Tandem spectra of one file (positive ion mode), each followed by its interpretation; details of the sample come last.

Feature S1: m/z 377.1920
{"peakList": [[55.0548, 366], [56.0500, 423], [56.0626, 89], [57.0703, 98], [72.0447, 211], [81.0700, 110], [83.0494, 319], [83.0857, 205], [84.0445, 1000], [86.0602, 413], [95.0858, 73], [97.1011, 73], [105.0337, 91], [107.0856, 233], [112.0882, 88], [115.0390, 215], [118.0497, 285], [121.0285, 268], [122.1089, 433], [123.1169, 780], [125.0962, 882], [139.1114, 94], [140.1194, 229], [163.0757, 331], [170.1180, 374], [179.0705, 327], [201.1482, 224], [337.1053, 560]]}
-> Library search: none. Ranked ion formulas (unconfirmed): C16H29N2O8+ (score 0.21, explains 94%). Low-mass fragments fit 170.1180 C9H16NO2+, 123.1169 C9H15+, 118.0497 C4H8NO3+, 115.0390 C5H7O3+, 107.0856 C8H11+, 97.1011 C7H13+, 95.0858 C7H11+, 86.0602 C4H8NO+, 84.0445 C4H6NO+, 83.0857 C6H11+, 83.0494 C5H7O+, 81.0700 C6H9+, 72.0447 C3H6NO+, 57.0703 C4H9+, 56.0500 C3H6N+, 55.0548 C4H7+. Commonly read as 84.0445 (glutamate or glutamine fragment), though other structures fit. Retention time: 3.8 min.

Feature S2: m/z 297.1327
{"peakList": [[57.0704, 27], [67.0546, 31], [69.0339, 29], [69.0700, 18], [81.0701, 77, "C6H9+"], [83.0858, 31], [84.9600, 57], [87.0442, 30], [93.0702, 17], [95.0856, 57, "C7H11+"], [105.0696, 16], [107.0856, 53, "C8H11+"], [109.1013, 41, "C8H13+"], [121.1013, 32], [129.0540, 17], [133.0648, 1000, "C9H9O+"], [134.0683, 99], [135.0805, 36], [135.1171, 25], [151.0753, 34], [176.9384, 17], [186.9227, 30], [204.9333, 63], [214.9175, 60], [222.9436, 29], [232.9284, 316], [250.9386, 176], [279.2317, 57]]}
-> C15H21O6+; most likely C15H20O6 as [M+H]+. No structure assigned. Retention time: 3.7 min.

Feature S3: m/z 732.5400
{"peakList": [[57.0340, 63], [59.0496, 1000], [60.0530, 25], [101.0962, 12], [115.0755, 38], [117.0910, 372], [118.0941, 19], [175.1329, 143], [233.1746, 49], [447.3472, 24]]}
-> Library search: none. Ranked ion formulas (unconfirmed): C43H74NO8+ (score 0.44, explains 91%). Low-mass fragments fit 59.0496 C3H7O+, 57.0340 C3H5O+. Retention time: 3.9 min.

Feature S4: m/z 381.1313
{"peakList": [[59.0496, 43, "C3H7O+"], [80.9480, 36], [81.0699, 8, "C6H9+"], [87.0439, 14, "C4H7O2+"], [116.9023, 10], [123.1165, 12, "C9H15+"], [213.0371, 154, "C7H10NaO6+"], [243.0991, 11, "C13H16NaO3+"], [335.1454, 16], [381.1311, 1000, "C20H22NaO6+ precursor"]]}
-> Ion formula probably C20H22NaO6+. Retention time: 3.7 min.

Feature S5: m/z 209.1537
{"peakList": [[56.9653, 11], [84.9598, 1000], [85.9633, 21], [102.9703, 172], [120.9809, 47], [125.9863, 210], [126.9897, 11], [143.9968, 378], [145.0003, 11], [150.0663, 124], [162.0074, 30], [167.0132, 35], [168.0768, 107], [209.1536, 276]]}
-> Composition C13H21O2+; not identified further. A better scan would help confirm this. Much of the strong signal is not assigned to this ion. Retention time: 3.8 min.

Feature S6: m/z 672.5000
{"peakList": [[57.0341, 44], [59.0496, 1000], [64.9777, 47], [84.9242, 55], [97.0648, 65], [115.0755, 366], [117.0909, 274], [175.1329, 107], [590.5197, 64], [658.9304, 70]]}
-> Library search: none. Ranked ion formulas (unconfirmed): C44H66NO4+ (score 0.15, explains 75%). Low-mass fragments fit 59.0496 C3H7O+. Retention time: 3.8 min.

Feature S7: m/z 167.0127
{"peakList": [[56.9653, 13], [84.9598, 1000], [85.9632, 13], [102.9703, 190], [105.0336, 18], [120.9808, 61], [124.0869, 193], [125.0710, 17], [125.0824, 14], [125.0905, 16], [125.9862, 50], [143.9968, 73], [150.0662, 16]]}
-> Likely calcium adduct ion: CaC5H7N2O2+. Retention time: 3.9 min.

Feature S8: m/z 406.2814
{"peakList": [[57.0339, 26], [57.0704, 240, "C4H9+"], [67.0546, 23], [81.0699, 22], [83.0857, 33], [90.9763, 19], [97.1011, 178, "C7H13+"], [105.0336, 24], [107.0857, 26], [109.1010, 59, "C8H13+"], [125.0960, 225, "C8H13O+"], [127.1117, 216, "C8H15O+"], [143.1064, 28], [145.1224, 28], [149.0597, 68, "C9H9O2+"], [171.1010, 64, "C9H15O3+"], [180.8707, 20], [189.1120, 336, "C9H17O4+"], [201.1484, 1000, "C11H21O3+"], [202.1519, 89], [227.1281, 399], [228.1313, 62], [245.1383, 458, "C12H21O5+"], [246.1422, 51], [337.1041, 86], [338.1080, 25], [371.2431, 250, "C20H35O6+"], [372.2472, 59]]}
-> Ion formula probably C20H40NO7+. Retention time: 3.8 min.

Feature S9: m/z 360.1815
{"peakList": [[57.0037, 16], [57.0704, 38], [69.0706, 17], [73.0287, 25], [81.0703, 24], [90.9769, 78], [95.0855, 80, "C7H11+"], [97.1012, 38], [105.0336, 391, "C7H5O+"], [106.0372, 34], [107.0853, 21], [109.1015, 102, "C8H13+"], [121.0285, 125, "C7H5O2+"], [123.1167, 28], [125.0959, 81, "C8H13O+"], [127.1112, 24], [137.0959, 32], [149.0599, 33], [155.1066, 48, "C9H15O2+"], [163.0754, 1000, "C10H11O2+"], [164.0787, 124], [179.0704, 190, "C10H11O3+"], [189.1118, 49, "C9H17O4+"], [189.1714, 24], [201.1490, 19], [278.7620, 21], [325.2022, 76], [343.2140, 28]]}
-> C20H26NO5+; most likely C20H22O5 as [M+NH4]+. No structure assigned. Class: Benzene and substituted derivatives. Retention time: 3.8 min.
Structure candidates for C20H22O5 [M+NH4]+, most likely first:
Di(propylene glycol) dibenzoate, CC(COCC(C)OC(=O)c1ccccc1)OC(=O)c1ccccc1: 0.14
2-(2-benzoyloxypropoxy)propyl benzoate, CC(COC(=O)c1ccccc1)OCC(C)OC(=O)c1ccccc1: 0.13
3-(3-benzoyloxypropoxy)propyl benzoate, O=C(OCCCOCCCOC(=O)c1ccccc1)c1ccccc1: 0.09
2-(1-benzoyloxypropan-2-yloxy)propyl benzoate, CC(COC(=O)c1ccccc1)OC(C)COC(=O)c1ccccc1: 0.05
none of these: 0.59

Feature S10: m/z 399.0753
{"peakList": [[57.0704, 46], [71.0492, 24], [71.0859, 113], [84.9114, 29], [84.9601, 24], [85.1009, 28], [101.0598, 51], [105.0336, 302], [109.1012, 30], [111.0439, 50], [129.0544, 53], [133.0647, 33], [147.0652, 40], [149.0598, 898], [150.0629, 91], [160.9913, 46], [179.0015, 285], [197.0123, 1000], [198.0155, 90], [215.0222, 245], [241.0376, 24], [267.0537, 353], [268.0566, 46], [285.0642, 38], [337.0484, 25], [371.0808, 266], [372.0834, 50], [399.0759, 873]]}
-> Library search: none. Ranked ion formulas (unconfirmed): C17H19O9S+ (score 0.20, explains 93%). Neutral losses: CO to 371.0808. Low-mass fragments fit 71.0859 C5H11+. Retention time: 3.9 min.

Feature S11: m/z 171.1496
{"peakList": [[55.0547, 84, "C4H7+"], [59.0608, 21], [69.0703, 43, "C5H9+"], [72.0447, 326, "C3H6NO+"], [72.0811, 24], [83.0856, 112, "C6H11+"], [87.9559, 21], [88.9527, 417], [89.0710, 514, "C3H9N2O+"], [89.9398, 24], [90.0742, 21], [93.0699, 19], [97.0649, 22], [97.1013, 41, "C7H13+"], [100.1120, 647, "C6H14N+"], [101.1154, 46], [106.9632, 77], [107.0854, 28], [113.1073, 54, "C6H13N2+"], [128.9509, 65], [130.0611, 1000], [130.9665, 96], [142.0579, 25], [142.1465, 286], [146.9614, 20], [147.9896, 22], [148.9771, 181], [171.1493, 708, "C9H19N2O+ precursor"]]}
-> C9H19N2O+; most likely C9H18N2O as [M+H]+. No structure assigned. Retention time: 3.8 min.

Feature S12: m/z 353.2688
{"peakList": [[67.0546, 440, "C5H7+"], [79.0544, 213, "C6H7+"], [81.0701, 614, "C6H9+"], [91.0542, 116, "C7H7+"], [93.0699, 340, "C7H9+"], [95.0856, 543, "C7H11+"], [105.0699, 110, "C8H9+"], [107.0855, 386, "C8H11+"], [109.1012, 281, "C8H13+"], [119.0857, 111, "C9H11+"], [121.1012, 418, "C9H13+"], [123.1170, 169, "C9H15+"], [131.0857, 186, "C10H11+"], [133.1014, 138, "C10H13+"], [135.1168, 369, "C10H15+"], [145.1015, 169, "C11H13+"], [147.1167, 138, "C11H15+"], [149.1325, 378, "C11H17+"], [159.1168, 169, "C12H15+"], [161.1326, 150, "C12H17+"], [163.1481, 298, "C12H19+"], [173.1323, 225, "C13H17+"], [177.1638, 121, "C13H21+"], [187.1485, 132, "C14H19+"], [243.2108, 503, "C18H27+"], [261.2210, 1000, "C18H29O+"], [262.2239, 236], [353.2681, 100, "C21H37O4+ precursor"]]}
-> Tentatively the lipid MG 18:3 (C21H36O4, [M+H]+). Retention time: 3.9 min.

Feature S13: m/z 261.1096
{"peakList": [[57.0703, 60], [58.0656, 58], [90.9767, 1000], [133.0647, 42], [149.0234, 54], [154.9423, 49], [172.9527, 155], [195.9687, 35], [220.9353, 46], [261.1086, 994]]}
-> Likely inorganic or metal-containing ion. Retention time: 3.8 min.

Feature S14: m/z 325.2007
{"peakList": [[55.0547, 90, "C4H7+"], [57.0704, 74, "C4H9+"], [64.9778, 77], [67.0547, 258, "C5H7+"], [69.0703, 75, "C5H9+"], [71.0857, 121, "C5H11+"], [80.9480, 84], [81.0702, 240, "C6H9+"], [87.0442, 133, "C4H7O2+"], [93.0699, 105, "C7H9+"], [95.0854, 303, "C7H11+"], [97.1014, 89, "C7H13+"], [99.0805, 94, "C6H11O+"], [105.0699, 76, "C8H9+"], [109.1015, 338, "C8H13+"], [119.0852, 69, "C9H11+"], [121.1013, 146, "C9H13+"], [123.1163, 71, "C9H15+"], [125.0961, 319, "C8H13O+"], [127.1116, 63, "C8H15O+"], [133.0650, 1000, "C9H9O+"], [133.1013, 152, "C10H13+"], [135.1168, 82, "C10H15+"], [137.0962, 73, "C9H13O+"], [151.1118, 141, "C10H15O+"], [220.8356, 65], [306.2131, 71], [325.1977, 96, "C18H29O5+ precursor"]]}
-> Ion formula probably C18H29O5+. A better scan would help confirm this. Retention time: 3.8 min.
Structure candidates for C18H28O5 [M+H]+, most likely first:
Hymeglusin, CC(=CC(=O)O)C=C(C)CC(C)CCCCC1OC(=O)C1CO: 0.10
none of these: 0.90

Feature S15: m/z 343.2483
{"peakList": [[55.0183, 12], [55.0549, 25], [57.0704, 103, "C4H9+"], [67.0546, 47, "C5H7+"], [69.0704, 18], [71.0858, 13], [79.0545, 13], [80.9481, 12], [81.0701, 23], [83.0858, 25], [89.0600, 42], [95.0855, 15], [97.1014, 71, "C7H13+"], [105.0335, 667, "C7H5O+"], [106.0368, 51], [107.0857, 25], [109.1010, 91, "C8H13+"], [125.0961, 71, "C8H13O+"], [127.1119, 50, "C8H15O+"], [133.0854, 19], [133.1006, 18], [149.0601, 46, "C9H9O2+"], [151.1122, 22], [163.0755, 1000, "C10H11O2+"], [164.0788, 155], [173.1177, 22], [227.1280, 44, "C12H19O4+"], [343.2488, 26, "C19H35O5+ precursor"]]}
-> C19H35O5+; most likely C19H34O5 as [M+H]+. No structure assigned. A better scan would help confirm this. Retention time: 3.8 min.

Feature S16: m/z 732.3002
{"peakList": [[60.0448, 11], [84.0859, 12], [92.0038, 11], [107.1213, 11], [117.0333, 13], [126.8632, 12], [137.0597, 171, "C8H9O2+"], [145.0285, 322, "C9H5O2+"], [156.8109, 14], [163.0756, 15], [177.0546, 1000, "C10H9O3+"], [178.0583, 105], [189.0897, 17], [203.1065, 22], [318.3027, 16], [327.1581, 30], [399.2775, 14], [437.1909, 30], [441.4060, 14], [505.9328, 15]]}
-> [M+NH4]+ of C40H42O12; best candidate, uncertain: COc1cc(C=CC(=O)OCC(Cc2ccc(O)c(OC)c2)C(COC(=O)C=Cc2ccc(O)c(OC)c2)Cc2ccc(O)c(OC)c2)ccc1O. Class: Dibenzylbutane lignans. Retention time: 3.7 min.
Structure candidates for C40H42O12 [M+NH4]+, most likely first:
COc1cc(C=CC(=O)OCC(Cc2ccc(O)c(OC)c2)C(COC(=O)C=Cc2ccc(O)c(OC)c2)Cc2ccc(O)c(OC)c2)ccc1O: 0.63
COc1ccc(C=CC(=O)OCC(Cc2ccc(O)c(OC)c2)C(COC(=O)C=Cc2ccc(O)c(OC)c2)Cc2ccc(O)c(OC)c2)cc1O: 0.07
none of these: 0.30

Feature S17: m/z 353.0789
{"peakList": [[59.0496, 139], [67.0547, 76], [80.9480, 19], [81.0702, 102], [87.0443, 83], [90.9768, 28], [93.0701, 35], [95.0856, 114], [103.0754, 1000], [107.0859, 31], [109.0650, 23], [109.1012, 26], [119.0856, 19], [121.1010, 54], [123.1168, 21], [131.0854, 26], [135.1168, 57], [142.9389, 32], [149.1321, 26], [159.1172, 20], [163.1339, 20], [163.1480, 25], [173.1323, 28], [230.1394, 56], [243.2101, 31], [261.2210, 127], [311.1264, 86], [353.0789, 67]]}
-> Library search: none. Ranked ion formulas (unconfirmed): C17H18ClO6+ (score 0.11, explains 74%). Low-mass fragments fit 135.1168 C10H15+, 121.1010 C9H13+, 95.0856 C7H11+, 87.0443 C4H7O2+, 81.0702 C6H9+, 67.0547 C5H7+, 59.0496 C3H7O+. Retention time: 3.8 min.

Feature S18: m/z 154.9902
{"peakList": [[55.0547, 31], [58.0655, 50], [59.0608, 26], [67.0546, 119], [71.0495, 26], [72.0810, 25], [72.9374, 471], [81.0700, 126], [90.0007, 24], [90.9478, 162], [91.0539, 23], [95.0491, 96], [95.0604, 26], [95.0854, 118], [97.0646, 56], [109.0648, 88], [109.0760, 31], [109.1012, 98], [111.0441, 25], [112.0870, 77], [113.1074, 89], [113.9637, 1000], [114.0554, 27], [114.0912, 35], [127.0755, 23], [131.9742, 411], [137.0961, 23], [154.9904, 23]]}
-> Likely iron adduct ion: FeC4H7N2O+. Retention time: 3.8 min.

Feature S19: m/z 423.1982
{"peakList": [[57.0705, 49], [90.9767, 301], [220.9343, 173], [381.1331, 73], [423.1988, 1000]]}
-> Composition C20H32NaO8+; not identified further. Another ion of the same compound would help confirm this. Retention time: 3.8 min.

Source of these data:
Acquired on: Q Exactive
Run type: blank
Method: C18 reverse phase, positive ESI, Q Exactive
Tags: SEED, untargeted metabolomics, fecal
Accession: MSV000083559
